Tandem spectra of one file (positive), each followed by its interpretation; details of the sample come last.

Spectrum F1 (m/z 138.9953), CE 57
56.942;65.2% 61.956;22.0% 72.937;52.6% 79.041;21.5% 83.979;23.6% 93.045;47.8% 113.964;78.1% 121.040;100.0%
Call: Likely inorganic or metal-containing ion. This scan alone may not settle the call. It comes off at 4.2 min.

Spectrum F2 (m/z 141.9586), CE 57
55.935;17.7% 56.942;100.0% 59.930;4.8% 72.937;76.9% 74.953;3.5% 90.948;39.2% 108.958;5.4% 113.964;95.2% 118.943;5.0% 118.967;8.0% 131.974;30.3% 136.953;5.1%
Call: Likely inorganic or metal-containing ion. It comes off at 4.2 min.

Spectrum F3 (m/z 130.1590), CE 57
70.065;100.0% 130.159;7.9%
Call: The ion is C8H20N+. The spectrum may be mixed. It comes off at 4.2 min.

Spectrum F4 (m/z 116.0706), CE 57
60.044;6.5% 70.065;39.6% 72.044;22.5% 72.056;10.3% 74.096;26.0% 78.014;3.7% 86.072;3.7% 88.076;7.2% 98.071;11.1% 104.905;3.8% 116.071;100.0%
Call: [M+H]+ of C5H9NO2; a weak lead is Proline, O=C(O)C1CCCN1 or something close to it. Likely class: Carboxylic acids and derivatives. It comes off at 4.2 min.
Chance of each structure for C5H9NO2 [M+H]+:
- Proline, O=C(O)C1CCCN1, p=37%
- something else, p=63%
Peak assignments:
- 60.044 C2H6NO+
- 70.065 C4H8N+
- 72.044 C3H6NO+
- 88.076 C4H10NO+
- 116.071 precursor

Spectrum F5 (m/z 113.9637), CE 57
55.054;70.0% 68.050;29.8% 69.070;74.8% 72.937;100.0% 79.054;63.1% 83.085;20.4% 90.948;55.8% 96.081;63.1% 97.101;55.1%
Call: Reads as iron adduct ion (FeC2H4NO+). This scan alone may not settle the call. The spectrum may be mixed. It comes off at 4.2 min.

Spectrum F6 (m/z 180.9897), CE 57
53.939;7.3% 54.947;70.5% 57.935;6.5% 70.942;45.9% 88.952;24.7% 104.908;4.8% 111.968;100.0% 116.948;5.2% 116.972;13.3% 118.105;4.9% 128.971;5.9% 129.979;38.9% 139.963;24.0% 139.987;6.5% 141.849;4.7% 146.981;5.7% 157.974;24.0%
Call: Likely inorganic or metal-containing ion. It comes off at 4.2 min.

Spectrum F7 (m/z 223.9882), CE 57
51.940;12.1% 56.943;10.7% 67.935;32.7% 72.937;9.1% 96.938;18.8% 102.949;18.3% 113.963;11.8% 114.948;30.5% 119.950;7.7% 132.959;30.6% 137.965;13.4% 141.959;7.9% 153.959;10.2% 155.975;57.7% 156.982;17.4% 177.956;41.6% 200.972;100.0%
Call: Likely inorganic or metal-containing ion. It comes off at 4.2 min.

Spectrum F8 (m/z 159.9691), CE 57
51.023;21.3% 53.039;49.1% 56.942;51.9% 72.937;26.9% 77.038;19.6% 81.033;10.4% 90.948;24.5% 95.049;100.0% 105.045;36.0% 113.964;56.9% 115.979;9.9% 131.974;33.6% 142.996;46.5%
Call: Reads as iron adduct ion (FeC3H6NO3+). It comes off at 4.2 min.

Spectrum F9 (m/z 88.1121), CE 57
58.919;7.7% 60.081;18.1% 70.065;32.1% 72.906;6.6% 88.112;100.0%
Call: The ion is C5H14N+. This scan alone may not settle the call. The spectrum may be mixed. It comes off at 4.2 min.

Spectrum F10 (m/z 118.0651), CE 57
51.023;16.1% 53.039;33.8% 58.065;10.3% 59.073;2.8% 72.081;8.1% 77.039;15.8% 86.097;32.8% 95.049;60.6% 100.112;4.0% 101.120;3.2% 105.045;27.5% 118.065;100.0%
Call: The ion is C8H8N+. It comes off at 4.2 min.

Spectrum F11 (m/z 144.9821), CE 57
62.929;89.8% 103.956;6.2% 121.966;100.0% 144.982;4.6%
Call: Likely inorganic or metal-containing ion. It comes off at 4.2 min.

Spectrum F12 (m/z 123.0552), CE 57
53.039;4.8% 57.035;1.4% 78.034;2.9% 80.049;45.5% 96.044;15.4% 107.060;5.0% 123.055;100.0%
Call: Likely Nicotinamide, NC(=O)c1cccnc1 (C6H6N2O, [M+H]+). It comes off at 4.2 min.
Chance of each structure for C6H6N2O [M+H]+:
- Nicotinamide, NC(=O)c1cccnc1, p=87%
- something else, p=13%
Peak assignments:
- 53.039 C4H5+
- 78.034 C5H4N+
- 80.049 C5H6N+
- 96.044 C5H6NO+
- 123.055 precursor

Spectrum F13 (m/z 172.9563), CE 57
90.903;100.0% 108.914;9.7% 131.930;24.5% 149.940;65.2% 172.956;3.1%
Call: Likely inorganic or metal-containing ion. It comes off at 4.2 min.

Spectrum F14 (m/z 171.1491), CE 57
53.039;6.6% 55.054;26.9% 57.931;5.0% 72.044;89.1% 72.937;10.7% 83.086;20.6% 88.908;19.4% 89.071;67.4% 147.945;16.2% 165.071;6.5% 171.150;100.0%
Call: Likely 3-Cyclohexyl-1,1-dimethylurea, CN(C)C(=O)NC1CCCCC1 (C9H18N2O, [M+H]+). It comes off at 4.2 min.
Chance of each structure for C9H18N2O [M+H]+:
- 3-Cyclohexyl-1,1-dimethylurea, CN(C)C(=O)NC1CCCCC1, p=71%
- something else, p=29%
Peak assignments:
- 53.039 C4H5+
- 55.054 C4H7+
- 72.044 C3H6NO+
- 83.086 C6H11+ from *C1CCCCC1
- 89.071 C3H9N2O+
- 171.150 precursor

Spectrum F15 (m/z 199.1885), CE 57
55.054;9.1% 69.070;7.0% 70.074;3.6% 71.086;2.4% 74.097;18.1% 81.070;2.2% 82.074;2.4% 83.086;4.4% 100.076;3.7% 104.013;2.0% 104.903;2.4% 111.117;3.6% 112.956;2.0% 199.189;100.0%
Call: Tentatively Azacyclotridecan-2-one, O=C1CCCCCCCCCCCN1 (C12H23NO, [M+H]+). What was isolated is the M+1 isotope of that ion. It comes off at 4.2 min.

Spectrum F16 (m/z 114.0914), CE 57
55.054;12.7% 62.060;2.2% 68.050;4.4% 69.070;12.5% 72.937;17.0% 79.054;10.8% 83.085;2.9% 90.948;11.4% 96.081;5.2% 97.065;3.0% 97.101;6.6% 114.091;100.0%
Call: The ion is C6H12NO+. The spectrum may be mixed. It comes off at 4.2 min.
Peak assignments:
- 55.054 C4H7+
- 62.060 C2H8NO+
- 68.050 C4H6N+
- 69.070 C5H9+
- 79.054 C6H7+
- 96.081 C6H10N+
- 97.065 C6H9O+
- 114.091 precursor

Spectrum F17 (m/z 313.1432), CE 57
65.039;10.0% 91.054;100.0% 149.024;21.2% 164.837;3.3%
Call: Likely Benzyl butyl phthalate, CCCCOC(=O)c1ccccc1C(=O)OCc1ccccc1 or a close isomer (C19H20O4, [M+H]+). It comes off at 4.3 min.
Chance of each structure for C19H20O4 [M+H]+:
- Benzyl butyl phthalate, CCCCOC(=O)c1ccccc1C(=O)OCc1ccccc1, p=85%
- something else, p=15%
Peak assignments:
- 65.039 C5H5+
- 91.054 C7H7+
- 149.024 C8H5O3+

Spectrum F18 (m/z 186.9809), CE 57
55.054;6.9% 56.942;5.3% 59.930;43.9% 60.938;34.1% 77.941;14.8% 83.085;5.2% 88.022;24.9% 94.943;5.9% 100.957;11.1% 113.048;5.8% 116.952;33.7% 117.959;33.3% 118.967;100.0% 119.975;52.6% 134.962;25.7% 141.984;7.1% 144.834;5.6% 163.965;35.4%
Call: Likely inorganic or metal-containing ion. It comes off at 4.3 min.

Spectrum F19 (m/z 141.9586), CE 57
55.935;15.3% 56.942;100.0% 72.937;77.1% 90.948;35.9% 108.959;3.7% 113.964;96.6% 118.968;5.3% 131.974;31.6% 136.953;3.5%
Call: Likely inorganic or metal-containing ion. It comes off at 4.3 min.

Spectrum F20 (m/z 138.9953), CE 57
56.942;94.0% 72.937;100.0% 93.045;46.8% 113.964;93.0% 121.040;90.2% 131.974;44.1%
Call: Likely inorganic or metal-containing ion. This scan alone may not settle the call. It comes off at 4.3 min.

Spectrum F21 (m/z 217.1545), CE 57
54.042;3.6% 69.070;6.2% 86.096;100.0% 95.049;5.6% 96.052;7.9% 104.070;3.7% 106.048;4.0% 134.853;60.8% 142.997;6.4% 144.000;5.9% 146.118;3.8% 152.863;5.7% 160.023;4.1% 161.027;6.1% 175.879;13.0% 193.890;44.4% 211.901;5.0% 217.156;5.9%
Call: Ion C10H21N2O3+, likely [M+H]+ of C10H20N2O3; structure open. Much of the strong signal is not assigned to this ion. It comes off at 4.3 min.

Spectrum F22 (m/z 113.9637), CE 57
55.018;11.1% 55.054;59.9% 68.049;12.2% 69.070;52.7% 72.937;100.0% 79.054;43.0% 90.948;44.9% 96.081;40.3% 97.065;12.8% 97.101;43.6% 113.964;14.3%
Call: Reads as iron adduct ion (FeC2H4NO+). The spectrum may be mixed. It comes off at 4.3 min.

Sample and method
Organism or sample type: Homo sapiens; Rickettsia parkeri
Mass spectrometer: Thermo Q Exactive HF hybrid Orbitrap
This injection: treatment: Rickettsia parkeri infection; strain: A549; material: A549 cells; time: 4 days; genotype: Rickettsia parkeri & human
Data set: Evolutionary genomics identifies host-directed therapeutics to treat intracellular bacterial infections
